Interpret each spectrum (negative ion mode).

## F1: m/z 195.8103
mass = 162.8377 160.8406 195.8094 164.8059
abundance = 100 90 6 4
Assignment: Reads as inorganic or metal-containing ion. It comes off at 17.4 min. CE 13.2.

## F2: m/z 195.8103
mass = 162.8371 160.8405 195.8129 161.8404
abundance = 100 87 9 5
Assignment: Reads as inorganic or metal-containing ion. It comes off at 12.9 min. CE 13.2.

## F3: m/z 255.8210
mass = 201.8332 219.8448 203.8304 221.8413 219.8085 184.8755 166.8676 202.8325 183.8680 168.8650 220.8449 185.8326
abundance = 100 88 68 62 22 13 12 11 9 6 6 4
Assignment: Reads as inorganic or metal-containing ion. It comes off at 16.9 min. CE 18.

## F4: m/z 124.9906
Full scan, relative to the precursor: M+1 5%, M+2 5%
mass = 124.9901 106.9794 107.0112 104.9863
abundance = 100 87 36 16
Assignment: Ion C2H5O4S-, likely [M-H]- of C2H6O4S; structure open. It comes off at 16.6 min. CE 8.
Assigned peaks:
106.9794: C2H3O3S-
124.9901: precursor
Possible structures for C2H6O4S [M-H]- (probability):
Isethionic acid, O=S(=O)(O)CCO 49%
1-sulfanylethane-1,1,2,2-tetrol, OC(O)C(O)(O)S 12%
2-sulfanylethane-1,1,1,2-tetrol, OC(S)C(O)(O)O 7%
none of these 32%

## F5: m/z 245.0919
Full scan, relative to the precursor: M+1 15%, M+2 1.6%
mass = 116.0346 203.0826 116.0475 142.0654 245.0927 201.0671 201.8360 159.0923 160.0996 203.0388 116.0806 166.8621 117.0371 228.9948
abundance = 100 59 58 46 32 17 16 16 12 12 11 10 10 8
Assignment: Tentatively N-Acetyltryptophan, CC(=O)NC(Cc1c[nH]c2ccccc12)C(=O)O or a related isomer (C13H14N2O3, [M-H]-). It comes off at 16.8 min. CE 17.
Assigned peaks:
116.0346: C4H6NO3-
142.0654: C10H8N-
159.0923: C10H11N2-
160.0996: C10H12N2-•
245.0927: precursor
Possible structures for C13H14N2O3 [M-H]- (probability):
N-Acetyltryptophan, CC(=O)NC(Cc1c[nH]c2ccccc12)C(=O)O 34%
none of these 66%

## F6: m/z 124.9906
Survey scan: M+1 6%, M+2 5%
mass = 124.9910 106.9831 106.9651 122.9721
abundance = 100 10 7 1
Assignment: Composition C2H5O4S-; not identified further. It comes off at 16.3 min. CE 8.

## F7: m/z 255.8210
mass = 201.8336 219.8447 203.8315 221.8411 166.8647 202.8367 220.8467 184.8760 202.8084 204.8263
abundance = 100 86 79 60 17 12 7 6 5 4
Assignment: Reads as inorganic or metal-containing ion. It comes off at 16.7 min. CE 18.

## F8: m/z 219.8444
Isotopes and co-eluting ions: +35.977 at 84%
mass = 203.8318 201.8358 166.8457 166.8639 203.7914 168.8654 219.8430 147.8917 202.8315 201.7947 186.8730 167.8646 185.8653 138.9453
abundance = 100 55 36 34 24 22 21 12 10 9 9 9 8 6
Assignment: Reads as inorganic or metal-containing ion. It comes off at 17.2 min. CE 15.

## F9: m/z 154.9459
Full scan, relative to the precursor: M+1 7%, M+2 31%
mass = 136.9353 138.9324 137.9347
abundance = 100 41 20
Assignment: Reads as inorganic or metal-containing ion. This scan alone may not settle the call. It comes off at 16.4 min. CE 10.

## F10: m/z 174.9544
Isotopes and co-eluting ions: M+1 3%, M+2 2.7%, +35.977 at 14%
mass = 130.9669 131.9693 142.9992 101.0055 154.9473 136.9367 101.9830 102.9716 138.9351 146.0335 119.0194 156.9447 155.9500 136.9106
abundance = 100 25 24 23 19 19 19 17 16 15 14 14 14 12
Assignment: Neutral losses: H2O to 156.9447, HF to 154.9473. It comes off at 16.8 min. CE 12.

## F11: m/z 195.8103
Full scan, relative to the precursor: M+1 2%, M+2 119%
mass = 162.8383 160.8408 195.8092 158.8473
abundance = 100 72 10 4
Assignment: Reads as inorganic or metal-containing ion. It comes off at 17.2 min. CE 13.2.

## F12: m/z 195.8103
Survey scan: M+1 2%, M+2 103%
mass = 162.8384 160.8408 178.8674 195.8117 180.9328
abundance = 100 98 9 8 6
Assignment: Reads as inorganic or metal-containing ion. It comes off at 16.7 min. CE 13.2.

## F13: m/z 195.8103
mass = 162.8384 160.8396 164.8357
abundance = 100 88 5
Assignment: Reads as inorganic or metal-containing ion. It comes off at 12.3 min. CE 13.2.

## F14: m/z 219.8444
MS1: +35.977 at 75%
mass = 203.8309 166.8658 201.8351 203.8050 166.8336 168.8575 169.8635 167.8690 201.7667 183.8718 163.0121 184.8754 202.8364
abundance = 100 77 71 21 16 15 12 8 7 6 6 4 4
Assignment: Reads as inorganic or metal-containing ion. It comes off at 17.0 min. CE 15.

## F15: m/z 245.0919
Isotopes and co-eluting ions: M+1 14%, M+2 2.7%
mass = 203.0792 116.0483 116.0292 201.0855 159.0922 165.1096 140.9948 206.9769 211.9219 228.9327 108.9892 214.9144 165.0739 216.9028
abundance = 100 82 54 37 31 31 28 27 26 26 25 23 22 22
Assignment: Ion C13H13N2O3-, likely [M-H]- of C13H14N2O3; structure open. Some main peaks are unassigned, so the spectrum may be mixed. It comes off at 16.4 min. CE 17.

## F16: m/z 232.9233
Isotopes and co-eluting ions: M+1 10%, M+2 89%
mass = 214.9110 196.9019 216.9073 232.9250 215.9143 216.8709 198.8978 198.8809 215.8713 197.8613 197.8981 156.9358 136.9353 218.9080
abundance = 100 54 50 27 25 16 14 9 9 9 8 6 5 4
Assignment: Reads as inorganic or metal-containing ion. It comes off at 15.7 min. CE 16.

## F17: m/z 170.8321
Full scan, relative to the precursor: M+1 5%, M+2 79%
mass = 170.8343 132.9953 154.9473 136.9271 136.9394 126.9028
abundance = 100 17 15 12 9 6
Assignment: Reads as inorganic or metal-containing ion. This scan alone may not settle the call. It comes off at 16.9 min. CE 11.2.

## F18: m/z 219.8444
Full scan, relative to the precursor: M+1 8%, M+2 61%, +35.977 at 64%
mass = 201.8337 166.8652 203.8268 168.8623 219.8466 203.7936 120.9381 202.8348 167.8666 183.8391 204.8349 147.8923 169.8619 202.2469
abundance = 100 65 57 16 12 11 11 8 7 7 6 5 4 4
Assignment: Reads as inorganic or metal-containing ion. It comes off at 16.8 min. CE 15.

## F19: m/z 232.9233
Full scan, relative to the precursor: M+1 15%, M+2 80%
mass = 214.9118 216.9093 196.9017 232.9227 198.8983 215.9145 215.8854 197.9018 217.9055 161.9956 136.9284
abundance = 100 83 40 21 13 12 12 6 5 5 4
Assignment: Reads as inorganic or metal-containing ion. It comes off at 16.0 min. CE 16.

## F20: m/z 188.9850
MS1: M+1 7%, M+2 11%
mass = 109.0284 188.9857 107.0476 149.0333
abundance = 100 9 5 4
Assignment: Tentative composition C6H5O5S-. The call may need more than this one scan. It comes off at 12.8 min. CE 13.
Assigned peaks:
109.0284: C6H5O2-
188.9857: precursor
Possible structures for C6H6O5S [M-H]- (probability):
Quinol sulfate, O=S(=O)(O)Oc1ccc(O)cc1 6%
O=S1(=O)OC2C(O)C3=CC1C2O3 5%
none of these 89%

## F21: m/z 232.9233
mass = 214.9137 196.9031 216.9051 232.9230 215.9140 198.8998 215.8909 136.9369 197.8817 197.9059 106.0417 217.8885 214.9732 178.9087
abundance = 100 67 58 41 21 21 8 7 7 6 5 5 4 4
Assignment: Reads as inorganic or metal-containing ion. It comes off at 15.8 min. CE 16.

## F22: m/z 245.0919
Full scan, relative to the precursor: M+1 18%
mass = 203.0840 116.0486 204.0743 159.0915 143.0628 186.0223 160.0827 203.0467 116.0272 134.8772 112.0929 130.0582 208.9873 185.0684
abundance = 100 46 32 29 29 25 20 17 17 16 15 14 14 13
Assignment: Composition C13H13N2O3-; not identified further. It comes off at 17.1 min. CE 17.

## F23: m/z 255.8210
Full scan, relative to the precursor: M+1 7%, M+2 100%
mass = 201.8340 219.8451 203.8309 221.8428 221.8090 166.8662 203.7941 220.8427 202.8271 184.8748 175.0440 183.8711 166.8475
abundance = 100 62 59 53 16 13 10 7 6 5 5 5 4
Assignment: Reads as inorganic or metal-containing ion. It comes off at 17.2 min. CE 18.

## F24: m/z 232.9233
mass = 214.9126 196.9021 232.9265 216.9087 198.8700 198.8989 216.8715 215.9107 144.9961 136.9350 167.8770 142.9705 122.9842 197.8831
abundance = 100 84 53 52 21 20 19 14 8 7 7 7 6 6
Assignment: Reads as inorganic or metal-containing ion. It comes off at 16.6 min. CE 16.

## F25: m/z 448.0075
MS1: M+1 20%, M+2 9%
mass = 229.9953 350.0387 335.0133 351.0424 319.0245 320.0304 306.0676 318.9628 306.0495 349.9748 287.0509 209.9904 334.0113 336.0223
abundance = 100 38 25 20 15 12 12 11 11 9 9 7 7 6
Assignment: Formula candidates: C14H14N3O10S2- (score 0.09, explains 100%). It comes off at 12.6 min. CE 33.

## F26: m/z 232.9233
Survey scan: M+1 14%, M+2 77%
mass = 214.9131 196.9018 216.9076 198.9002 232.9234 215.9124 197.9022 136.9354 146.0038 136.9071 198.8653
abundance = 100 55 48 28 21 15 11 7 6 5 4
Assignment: Reads as inorganic or metal-containing ion. It comes off at 16.2 min. CE 16.

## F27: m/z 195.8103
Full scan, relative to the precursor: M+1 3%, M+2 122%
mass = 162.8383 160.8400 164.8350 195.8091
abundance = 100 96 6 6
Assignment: Reads as inorganic or metal-containing ion. It comes off at 17.0 min. CE 13.2.

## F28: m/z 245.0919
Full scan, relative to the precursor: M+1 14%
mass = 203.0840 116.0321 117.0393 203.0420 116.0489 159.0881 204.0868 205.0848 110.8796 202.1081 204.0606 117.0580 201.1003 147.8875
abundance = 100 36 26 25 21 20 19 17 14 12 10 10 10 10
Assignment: Tentative composition C13H13N2O3-. Some main peaks are unassigned, so the spectrum may be mixed. It comes off at 16.9 min. CE 17.

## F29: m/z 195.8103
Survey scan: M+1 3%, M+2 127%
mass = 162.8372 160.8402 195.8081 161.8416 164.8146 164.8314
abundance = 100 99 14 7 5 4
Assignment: Reads as inorganic or metal-containing ion. It comes off at 12.5 min. CE 13.2.

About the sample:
Sample origin: Homo sapiens
Acquired on: Agilent 6550 QTOF
Material: follicular fluid
Method: HILIC negative mode
Sample: fertility status: Control; sample source: Follicular fluid
Dataset: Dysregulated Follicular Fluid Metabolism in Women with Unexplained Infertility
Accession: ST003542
